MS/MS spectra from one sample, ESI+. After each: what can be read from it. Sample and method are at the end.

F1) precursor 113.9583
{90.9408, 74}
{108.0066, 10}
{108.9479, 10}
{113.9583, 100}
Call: Reads as inorganic or metal-containing ion. Estimated probability 0.80. It comes off at 12.2 min.

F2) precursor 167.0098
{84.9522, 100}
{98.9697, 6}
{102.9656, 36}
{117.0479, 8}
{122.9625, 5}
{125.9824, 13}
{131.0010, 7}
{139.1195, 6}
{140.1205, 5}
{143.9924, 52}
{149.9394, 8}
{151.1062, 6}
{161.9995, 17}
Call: Reads as inorganic or metal-containing ion. Estimated probability 0.80. It comes off at 12.3 min.

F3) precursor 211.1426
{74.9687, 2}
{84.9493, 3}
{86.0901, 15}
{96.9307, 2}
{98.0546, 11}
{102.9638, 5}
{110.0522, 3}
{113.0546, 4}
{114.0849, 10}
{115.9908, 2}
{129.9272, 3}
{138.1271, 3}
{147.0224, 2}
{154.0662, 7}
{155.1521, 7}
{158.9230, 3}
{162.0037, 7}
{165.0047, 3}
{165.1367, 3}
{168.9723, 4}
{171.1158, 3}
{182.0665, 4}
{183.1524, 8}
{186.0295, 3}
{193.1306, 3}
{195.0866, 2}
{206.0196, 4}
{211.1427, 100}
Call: Composition C11H19N2O2+; not identified further. This scan alone may not settle the call. It comes off at 12.4 min.

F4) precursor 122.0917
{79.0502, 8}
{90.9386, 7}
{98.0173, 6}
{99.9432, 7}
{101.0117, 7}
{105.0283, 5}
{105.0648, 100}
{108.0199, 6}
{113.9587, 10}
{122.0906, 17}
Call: Tentative composition C3H12N3O2+. This scan alone may not settle the call. Estimated probability 0.65. It comes off at 12.4 min.
Assigned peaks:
122.0906 = precursor
105.0648 = C3H9N2O2+ (NH3 lost)

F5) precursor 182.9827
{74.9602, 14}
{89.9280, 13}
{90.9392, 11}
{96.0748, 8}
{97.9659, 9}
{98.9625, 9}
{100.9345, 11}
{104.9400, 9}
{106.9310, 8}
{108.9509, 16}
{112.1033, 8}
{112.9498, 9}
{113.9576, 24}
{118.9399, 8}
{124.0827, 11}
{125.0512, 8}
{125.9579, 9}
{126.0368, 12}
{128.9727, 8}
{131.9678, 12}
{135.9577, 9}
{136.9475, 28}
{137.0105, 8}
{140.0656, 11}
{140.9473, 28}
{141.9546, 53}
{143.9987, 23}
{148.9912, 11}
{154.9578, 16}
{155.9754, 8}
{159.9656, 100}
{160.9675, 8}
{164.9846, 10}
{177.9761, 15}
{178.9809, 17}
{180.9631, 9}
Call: Reads as inorganic or metal-containing ion. This scan alone may not settle the call. Estimated probability 0.70. It comes off at 12.5 min.

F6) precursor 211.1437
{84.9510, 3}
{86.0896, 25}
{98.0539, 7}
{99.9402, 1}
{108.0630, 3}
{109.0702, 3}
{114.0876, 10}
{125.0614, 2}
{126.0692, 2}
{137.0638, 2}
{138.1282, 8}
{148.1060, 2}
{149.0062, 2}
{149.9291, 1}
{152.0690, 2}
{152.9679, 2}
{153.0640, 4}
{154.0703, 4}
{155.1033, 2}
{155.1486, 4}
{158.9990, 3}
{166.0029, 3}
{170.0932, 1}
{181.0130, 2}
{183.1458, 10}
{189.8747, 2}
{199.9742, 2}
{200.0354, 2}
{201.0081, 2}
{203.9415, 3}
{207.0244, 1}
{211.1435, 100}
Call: Tentative composition C11H19N2O2+. It comes off at 12.8 min.

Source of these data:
Source given for the study: Homo sapiens
MS platform: maXis
Extract: SPE, 100% methanol elution
Medium: tryptic soy broth
Setting: aerobic
Strain: Neisseria sp. F0314
Method: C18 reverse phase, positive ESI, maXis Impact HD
Material: culture supernatant
Study: HMP cultures full set
